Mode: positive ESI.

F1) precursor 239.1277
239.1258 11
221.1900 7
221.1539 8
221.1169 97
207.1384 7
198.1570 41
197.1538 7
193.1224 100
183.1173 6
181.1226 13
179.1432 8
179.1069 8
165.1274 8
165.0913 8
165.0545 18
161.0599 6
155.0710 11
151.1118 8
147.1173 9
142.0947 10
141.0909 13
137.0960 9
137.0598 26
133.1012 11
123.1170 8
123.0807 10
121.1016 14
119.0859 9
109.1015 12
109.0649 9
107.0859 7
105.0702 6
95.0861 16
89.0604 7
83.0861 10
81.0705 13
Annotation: Ion C13H19O4+, likely [M+H]+ of C13H18O4; structure open. This scan alone may not settle the call. Estimated probability 0.79. It comes off at 9.9 min.
Assigned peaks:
  239.1258 C13H19O4+ (precursor)
  221.1169 C13H17O3+ (H2O lost)
  193.1224 C12H17O2+ (CH2O2 lost)
  181.1226 C11H17O2+ (C2H2O2 lost)
  179.1069 C11H15O2+ (C2H4O2 lost)
  165.1274 C11H17O+ (C2H2O3 lost)
  165.0913 C10H13O2+ (C3H6O2 lost)
  165.0545 C9H9O3+ (C4H10O lost)
  161.0599 C10H9O2+ (C3H10O2 lost)
  155.0710 C8H11O3+ (C5H8O lost)
  151.1118 C10H15O+ (C3H4O3 lost)
  147.1173 C11H15+ (C2H4O4 lost)
  141.0909 C8H13O2+ (C5H6O2 lost)
  137.0960 C9H13O+ (C4H6O3 lost)
  137.0598 C8H9O2+ (C5H10O2 lost)
  133.1012 C10H13+ (C3H6O4 lost)
  123.1170 C9H15+ (C4H4O4 lost)
  123.0807 C8H11O+ (C5H8O3 lost)
  121.1016 C9H13+ (C4H6O4 lost)
  119.0859 C9H11+ (C4H8O4 lost)
  109.1015 C8H13+ (C5H6O4 lost)
  109.0649 C7H9O+ (C6H10O3 lost)
  107.0859 C8H11+ (C5H8O4 lost)
  105.0702 C8H9+ (C5H10O4 lost)
  95.0861 C7H11+ (C6H8O4 lost)
  89.0604 C4H9O2+ (C9H10O2 lost)
  83.0861 C6H11+ (C7H8O4 lost)
  81.0705 C6H9+ (C7H10O4 lost)

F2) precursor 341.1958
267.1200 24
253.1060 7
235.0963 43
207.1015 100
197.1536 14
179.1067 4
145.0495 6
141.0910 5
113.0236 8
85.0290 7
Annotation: Ion C18H29O6+, likely [M+H]+ of C18H28O6; structure open. Estimated probability 0.90. It comes off at 9.9 min.
Assigned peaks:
  207.1015 C12H15O3+ (C6H14O3 lost)
  197.1536 C12H21O2+ (C6H8O4 lost)
  179.1067 C11H15O2+ (C7H14O4 lost)
  145.0495 C6H9O4+ (C12H20O2 lost)
  141.0910 C8H13O2+
  113.0236 C5H5O3+
  85.0290 C4H5O2+

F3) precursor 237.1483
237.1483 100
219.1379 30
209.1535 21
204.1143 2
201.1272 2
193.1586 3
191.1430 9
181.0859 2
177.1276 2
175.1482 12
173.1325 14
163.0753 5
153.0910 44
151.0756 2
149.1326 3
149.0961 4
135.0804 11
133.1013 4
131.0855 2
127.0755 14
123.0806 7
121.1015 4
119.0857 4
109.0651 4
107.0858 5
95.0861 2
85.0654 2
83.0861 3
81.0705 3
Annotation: Ion C14H21O3+, likely [M+H]+ of C14H20O3; structure open. Estimated probability 0.71. It comes off at 9.9 min.
Assigned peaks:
  237.1483 C14H21O3+ (precursor)
  219.1379 C14H19O2+ (H2O lost)
  209.1535 C13H21O2+ (CO lost)
  201.1272 C14H17O+ (2 H2O lost)
  193.1586 C13H21O+ (CO2 lost)
  191.1430 C13H19O+ (CH2O2 lost)
  181.0859 C10H13O3+ (C4H8 lost)
  177.1276 C12H17O+ (C2H4O2 lost)
  175.1482 C13H19+ (CH2O3 lost)
  173.1325 C13H17+ (CH2O2 + H2O lost)
  163.0753 C10H11O2+ (C4H10O lost)
  153.0910 C9H13O2+ (C5H8O lost)
  151.0756 C9H11O2+ (C5H10O lost)
  149.1326 C11H17+ (C3H4O3 lost)
  149.0961 C10H13O+ (C4H8O2 lost)
  135.0804 C9H11O+ (C5H10O2 lost)
  133.1013 C10H13+ (C4H8O3 lost)
  131.0855 C10H11+ (C4H10O3 lost)
  127.0755 C7H11O2+ (C7H10O lost)
  123.0806 C8H11O+ (C6H10O2 lost)
  121.1015 C9H13+ (C5H8O3 lost)
  119.0857 C9H11+ (C5H10O3 lost)
  109.0651 C7H9O+ (C7H12O2 lost)
  107.0858 C8H11+ (C6H10O3 lost)
  95.0861 C7H11+ (C7H10O3 lost)
  85.0654 C5H9O+ (C9H12O2 lost)
  83.0861 C6H11+ (C8H10O3 lost)
  81.0705 C6H9+ (C8H12O3 lost)

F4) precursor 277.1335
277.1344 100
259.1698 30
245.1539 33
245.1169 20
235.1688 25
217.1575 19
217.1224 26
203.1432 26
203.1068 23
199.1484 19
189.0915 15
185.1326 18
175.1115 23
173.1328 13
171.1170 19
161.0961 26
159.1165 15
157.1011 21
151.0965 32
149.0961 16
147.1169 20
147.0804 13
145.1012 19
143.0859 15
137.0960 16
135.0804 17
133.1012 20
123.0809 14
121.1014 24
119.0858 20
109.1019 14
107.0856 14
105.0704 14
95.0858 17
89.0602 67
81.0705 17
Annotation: Low-mass fragments fit 173.1328 C13H17+, 171.1170 C13H15+, 161.0961 C11H13O+, 149.0961 C10H13O+, 147.1169 C11H15+, 147.0804 C10H11O+, 143.0859 C11H11+, 137.0960 C9H13O+, 135.0804 C9H11O+, 133.1012 C10H13+, 123.0809 C8H11O+, 121.1014 C9H13+, 109.1019 C8H13+, 107.0856 C8H11+, 105.0704 C8H9+, 95.0858 C7H11+, 89.0602 C4H9O2+, 81.0705 C6H9+. It comes off at 10.0 min.

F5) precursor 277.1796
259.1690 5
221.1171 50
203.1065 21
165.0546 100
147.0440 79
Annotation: [M+H]+ of C17H24O3; best candidate, uncertain: 3,5-Di-tert-butyl-4-hydroxycinnamic acid, (E)-, CC(C)(C)c1cc(C=CC(=O)O)cc(C(C)(C)C)c1O. Class: Cinnamic acids and derivatives. Estimated probability 0.70. It comes off at 10.0 min.
Structure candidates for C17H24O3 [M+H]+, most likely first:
  3,5-Di-tert-butyl-4-hydroxycinnamic acid, (E)-, CC(C)(C)c1cc(C=CC(=O)O)cc(C(C)(C)C)c1O, p=70%
  6,8-ditert-butyl-2-hydroxy-2,3-dihydrochromen-4-one, CC(C)(C)c1cc2c(c(C(C)(C)C)c1)OC(O)CC2=O, p=4%
  not listed, p=26%
Assigned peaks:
  221.1171 C13H17O3+ (C4H8 lost)
  203.1065 C13H15O2+ (C4H10O lost)
  165.0546 C9H9O3+ (C8H16 lost)
  147.0440 C9H7O2+ (C8H18O lost)

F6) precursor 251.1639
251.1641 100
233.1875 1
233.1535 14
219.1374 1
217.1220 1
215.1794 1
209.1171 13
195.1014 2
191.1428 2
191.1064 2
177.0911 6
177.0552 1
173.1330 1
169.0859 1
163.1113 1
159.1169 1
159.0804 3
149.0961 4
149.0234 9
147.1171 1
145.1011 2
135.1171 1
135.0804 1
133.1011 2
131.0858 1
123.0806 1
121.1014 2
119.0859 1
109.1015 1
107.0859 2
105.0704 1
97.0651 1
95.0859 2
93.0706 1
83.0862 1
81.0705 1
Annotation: Ion C15H23O3+, likely [M+H]+ of C15H22O3; structure open. Estimated probability 0.83. It comes off at 10.0 min.
Assigned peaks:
  251.1641 C15H23O3+ (precursor)
  233.1535 C15H21O2+ (H2O lost)
  217.1220 C14H17O2+ (CH6O lost)
  209.1171 C12H17O3+ (C3H6 lost)
  195.1014 C11H15O3+ (C4H8 lost)
  191.1428 C13H19O+ (C2H4O2 lost)
  191.1064 C12H15O2+ (C3H8O lost)
  177.0911 C11H13O2+ (C4H10O lost)
  173.1330 C13H17+ (C2H6O3 lost)
  169.0859 C9H13O3+ (C6H10 lost)
  163.1113 C11H15O+ (C4H8O2 lost)
  159.1169 C12H15+ (C3H8O3 lost)
  149.0961 C10H13O+ (C5H10O2 lost)
  147.1171 C11H15+ (C4H8O3 lost)
  135.1171 C10H15+ (C5H8O3 lost)
  135.0804 C9H11O+ (C6H12O2 lost)
  133.1011 C10H13+ (C5H10O3 lost)
  131.0858 C10H11+ (C5H12O3 lost)
  123.0806 C8H11O+ (C7H12O2 lost)
  121.1014 C9H13+ (C6H10O3 lost)
  119.0859 C9H11+ (C6H12O3 lost)
  109.1015 C8H13+ (C7H10O3 lost)
  107.0859 C8H11+ (C7H12O3 lost)
  105.0704 C8H9+ (C7H14O3 lost)
  97.0651 C6H9O+ (C9H14O2 lost)
  95.0859 C7H11+ (C8H12O3 lost)
  93.0706 C7H9+ (C8H14O3 lost)
  83.0862 C6H11+ (C9H12O3 lost)
  81.0705 C6H9+ (C9H14O3 lost)

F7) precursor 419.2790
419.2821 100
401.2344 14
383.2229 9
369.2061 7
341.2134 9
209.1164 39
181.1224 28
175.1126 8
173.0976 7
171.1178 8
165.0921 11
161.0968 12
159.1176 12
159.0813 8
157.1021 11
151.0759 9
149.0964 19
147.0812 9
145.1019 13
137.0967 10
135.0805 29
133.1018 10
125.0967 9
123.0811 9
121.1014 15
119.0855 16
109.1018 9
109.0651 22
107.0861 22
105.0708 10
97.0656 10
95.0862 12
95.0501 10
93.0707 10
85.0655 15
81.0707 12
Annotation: Composition C25H39O5+; not identified further. Estimated probability 1.00. It comes off at 10.0 min.
Assigned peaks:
  419.2821 C25H39O5+ (precursor)
  181.1224 C11H17O2+
  175.1126 C12H15O+
  171.1178 C13H15+
  165.0921 C10H13O2+
  161.0968 C11H13O+
  159.1176 C12H15+
  159.0813 C11H11O+
  157.1021 C12H13+
  151.0759 C9H11O2+
  149.0964 C10H13O+
  147.0812 C10H11O+
  137.0967 C9H13O+
  135.0805 C9H11O+
  133.1018 C10H13+
  125.0967 C8H13O+
  123.0811 C8H11O+
  121.1014 C9H13+
  119.0855 C9H11+
  109.1018 C8H13+
  109.0651 C7H9O+
  107.0861 C8H11+
  105.0708 C8H9+
  97.0656 C6H9O+
  95.0862 C7H11+
  95.0501 C6H7O+
  93.0707 C7H9+
  85.0655 C5H9O+
  81.0707 C6H9+

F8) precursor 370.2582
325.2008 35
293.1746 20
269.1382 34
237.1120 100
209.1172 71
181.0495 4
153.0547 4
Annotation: Tentative composition C20H36NO5+. It comes off at 10.1 min.

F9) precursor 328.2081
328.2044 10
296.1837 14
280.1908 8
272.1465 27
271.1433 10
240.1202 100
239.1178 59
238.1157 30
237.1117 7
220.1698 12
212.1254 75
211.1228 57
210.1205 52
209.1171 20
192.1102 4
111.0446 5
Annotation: Mass differences fit CH4O to 296.1837, C4H8 to 272.1465. It comes off at 10.1 min.

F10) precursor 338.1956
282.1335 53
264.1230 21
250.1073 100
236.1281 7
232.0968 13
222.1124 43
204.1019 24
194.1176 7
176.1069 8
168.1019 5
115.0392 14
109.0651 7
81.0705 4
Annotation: Ion C18H28NO5+, likely [M+H]+ of C18H27NO5; structure open. Estimated probability 0.88. It comes off at 10.1 min.
Assigned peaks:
  282.1335 C14H20NO5+ (C4H8 lost)
  264.1230 C14H18NO4+ (C4H10O lost)
  250.1073 C13H16NO4+ (C5H12O lost)
  236.1281 C13H18NO3+ (C5H10O2 lost)
  222.1124 C12H16NO3+ (C6H12O2 lost)
  204.1019 C12H14NO2+ (C6H14O3 lost)
  194.1176 C11H16NO2+ (C7H12O3 lost)
  176.1069 C11H14NO+ (C7H14O4 lost)
  168.1019 C9H14NO2+ (C9H14O3 lost)
  115.0392 C5H7O3+
  109.0651 C7H9O+
  81.0705 C6H9+

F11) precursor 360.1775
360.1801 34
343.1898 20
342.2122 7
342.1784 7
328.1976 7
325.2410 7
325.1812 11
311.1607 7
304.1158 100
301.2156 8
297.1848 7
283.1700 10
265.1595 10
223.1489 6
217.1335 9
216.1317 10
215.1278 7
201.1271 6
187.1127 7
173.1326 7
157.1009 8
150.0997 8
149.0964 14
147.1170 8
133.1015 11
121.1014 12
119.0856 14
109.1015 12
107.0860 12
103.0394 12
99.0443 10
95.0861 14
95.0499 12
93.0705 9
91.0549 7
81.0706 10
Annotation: Tentative composition C18H27NNaO5+. Estimated probability 0.53. It comes off at 10.1 min.
Assigned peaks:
  360.1801 C18H27NNaO5+ (precursor)
  304.1158 C14H19NNaO5+ (C4H8 lost)
  223.1489 C17H19+ (CH8NNaO5 lost)
  215.1278 C11H19O4+ (C7H8NNaO lost)
  201.1271 C14H17O+ (C4H10NNaO4 lost)
  187.1127 C13H15O+ (C5H12NNaO4 lost)
  173.1326 C13H17+ (C5H10NNaO5 lost)
  157.1009 C12H13+
  149.0964 C10H13O+
  147.1170 C11H15+
  133.1015 C10H13+
  121.1014 C9H13+
  119.0856 C9H11+
  109.1015 C8H13+
  107.0860 C8H11+
  103.0394 C4H7O3+
  99.0443 C5H7O2+
  95.0861 C7H11+
  95.0499 C6H7O+
  93.0705 C7H9+
  91.0549 C7H7+
  81.0706 C6H9+

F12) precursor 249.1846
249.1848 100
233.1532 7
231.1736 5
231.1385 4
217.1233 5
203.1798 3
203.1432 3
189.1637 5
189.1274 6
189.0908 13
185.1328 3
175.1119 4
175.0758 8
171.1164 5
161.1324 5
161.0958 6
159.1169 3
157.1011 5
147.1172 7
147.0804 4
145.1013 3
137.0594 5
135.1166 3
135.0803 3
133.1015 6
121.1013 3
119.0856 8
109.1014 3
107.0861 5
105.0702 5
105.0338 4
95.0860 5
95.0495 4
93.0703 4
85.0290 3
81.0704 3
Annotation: Composition C16H25O2+; not identified further. Estimated probability 1.00. It comes off at 10.1 min.
Assigned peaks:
  249.1848 C16H25O2+ (precursor)
  203.1798 C15H23+ (CH2O2 lost)
  203.1432 C14H19O+ (C2H6O lost)
  189.1637 C14H21+ (C2H4O2 lost)
  189.1274 C13H17O+ (C3H8O lost)
  185.1328 C14H17+ (C2H8O2 lost)
  175.1119 C12H15O+ (C4H10O lost)
  171.1164 C13H15+ (C3H10O2 lost)
  161.1324 C12H17+ (C4H8O2 lost)
  161.0958 C11H13O+ (C5H12O lost)
  159.1169 C12H15+ (C4H10O2 lost)
  147.1172 C11H15+ (C5H10O2 lost)
  147.0804 C10H11O+ (C6H14O lost)
  137.0594 C8H9O2+ (C8H16 lost)
  135.1166 C10H15+ (C6H10O2 lost)
  135.0803 C9H11O+ (C7H14O lost)
  133.1015 C10H13+ (C6H12O2 lost)
  121.1013 C9H13+ (C7H12O2 lost)
  119.0856 C9H11+ (C7H14O2 lost)
  109.1014 C8H13+ (C8H12O2 lost)
  107.0861 C8H11+ (C8H14O2 lost)
  105.0702 C8H9+ (C8H16O2 lost)
  105.0338 C7H5O+ (C9H20O lost)
  95.0860 C7H11+ (C9H14O2 lost)
  95.0495 C6H7O+ (C10H18O lost)
  93.0703 C7H9+ (C9H16O2 lost)
  85.0290 C4H5O2+ (C12H20 lost)
  81.0704 C6H9+ (C10H16O2 lost)

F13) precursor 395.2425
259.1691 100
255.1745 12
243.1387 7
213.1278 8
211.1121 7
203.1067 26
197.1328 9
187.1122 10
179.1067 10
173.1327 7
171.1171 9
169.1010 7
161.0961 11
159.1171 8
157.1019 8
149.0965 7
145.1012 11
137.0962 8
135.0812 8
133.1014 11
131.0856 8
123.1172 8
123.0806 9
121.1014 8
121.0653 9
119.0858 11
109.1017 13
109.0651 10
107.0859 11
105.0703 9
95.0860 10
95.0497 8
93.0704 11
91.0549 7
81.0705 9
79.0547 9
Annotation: Ion C22H35O6+, likely [M+H]+ of C22H34O6; structure open. Estimated probability 0.88. It comes off at 10.1 min.
Assigned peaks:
  259.1691 C17H23O2+ (C5H12O4 lost)
  213.1278 C15H17O+ (C7H18O5 lost)
  211.1121 C15H15O+ (C7H20O5 lost)
  203.1067 C13H15O2+ (C9H20O4 lost)
  197.1328 C15H17+ (C7H18O6 lost)
  187.1122 C13H15O+
  179.1067 C11H15O2+
  173.1327 C13H17+
  171.1171 C13H15+
  169.1010 C13H13+
  161.0961 C11H13O+
  159.1171 C12H15+
  157.1019 C12H13+
  149.0965 C10H13O+
  137.0962 C9H13O+
  135.0812 C9H11O+
  133.1014 C10H13+
  131.0856 C10H11+
  123.1172 C9H15+
  123.0806 C8H11O+
  121.1014 C9H13+
  121.0653 C8H9O+
  119.0858 C9H11+
  109.1017 C8H13+
  109.0651 C7H9O+
  107.0859 C8H11+
  105.0703 C8H9+
  95.0860 C7H11+
  95.0497 C6H7O+
  93.0704 C7H9+
  91.0549 C7H7+
  81.0705 C6H9+
  79.0547 C6H7+

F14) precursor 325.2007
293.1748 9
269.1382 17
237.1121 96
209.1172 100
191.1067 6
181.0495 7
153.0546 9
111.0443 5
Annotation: Ion C18H29O5+, likely [M+H]+ of C18H28O5; structure open. Estimated probability 0.84. It comes off at 10.2 min.
Assigned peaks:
  293.1748 C17H25O4+ (CH4O lost)
  269.1382 C14H21O5+ (C4H8 lost)
  237.1121 C13H17O4+ (C5H12O lost)
  209.1172 C12H17O3+ (C6H12O2 lost)
  191.1067 C12H15O2+ (C6H14O3 lost)
  181.0495 C9H9O4+ (C9H20O lost)
  153.0546 C8H9O3+ (C10H20O2 lost)
  111.0443 C6H7O2+

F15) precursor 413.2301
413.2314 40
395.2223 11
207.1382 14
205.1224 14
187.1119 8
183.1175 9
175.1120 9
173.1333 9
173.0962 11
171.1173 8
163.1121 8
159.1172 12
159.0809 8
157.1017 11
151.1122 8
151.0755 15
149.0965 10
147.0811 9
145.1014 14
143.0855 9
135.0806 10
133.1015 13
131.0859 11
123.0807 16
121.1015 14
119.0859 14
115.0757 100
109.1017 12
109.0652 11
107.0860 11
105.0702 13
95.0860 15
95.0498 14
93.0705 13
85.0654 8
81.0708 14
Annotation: Low-mass fragments fit 173.1333 C13H17+, 171.1173 C13H15+, 163.1121 C11H15O+, 159.1172 C12H15+, 157.1017 C12H13+, 151.1122 C10H15O+, 149.0965 C10H13O+, 143.0855 C11H11+, 135.0806 C9H11O+, 133.1015 C10H13+, 131.0859 C10H11+, 123.0807 C8H11O+, 121.1015 C9H13+, 119.0859 C9H11+, 115.0757 C6H11O2+, 109.1017 C8H13+, 109.0652 C7H9O+, 107.0860 C8H11+, 105.0702 C8H9+, 95.0860 C7H11+, 95.0498 C6H7O+, 93.0705 C7H9+, 85.0654 C5H9O+. It comes off at 10.2 min.

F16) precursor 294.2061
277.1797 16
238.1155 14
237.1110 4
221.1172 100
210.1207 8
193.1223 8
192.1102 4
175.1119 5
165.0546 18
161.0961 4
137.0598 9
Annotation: Ion C17H28NO3+, likely [M+NH4]+ of C17H24O3; structure open. Estimated probability 0.86. It comes off at 10.2 min.
Assigned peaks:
  277.1797 C17H25O3+ (NH3 lost)
  221.1172 C13H17O3+ (C4H11N lost)
  193.1223 C12H17O2+ (C5H11NO lost)
  175.1119 C12H15O+ (C5H13NO2 lost)
  165.0546 C9H9O3+ (C8H19N lost)
  161.0961 C11H13O+ (C6H15NO2 lost)
  137.0598 C8H9O2+ (C9H19NO lost)

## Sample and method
Source given for the study: environmental samples
MS platform: Q Exactive
Preparation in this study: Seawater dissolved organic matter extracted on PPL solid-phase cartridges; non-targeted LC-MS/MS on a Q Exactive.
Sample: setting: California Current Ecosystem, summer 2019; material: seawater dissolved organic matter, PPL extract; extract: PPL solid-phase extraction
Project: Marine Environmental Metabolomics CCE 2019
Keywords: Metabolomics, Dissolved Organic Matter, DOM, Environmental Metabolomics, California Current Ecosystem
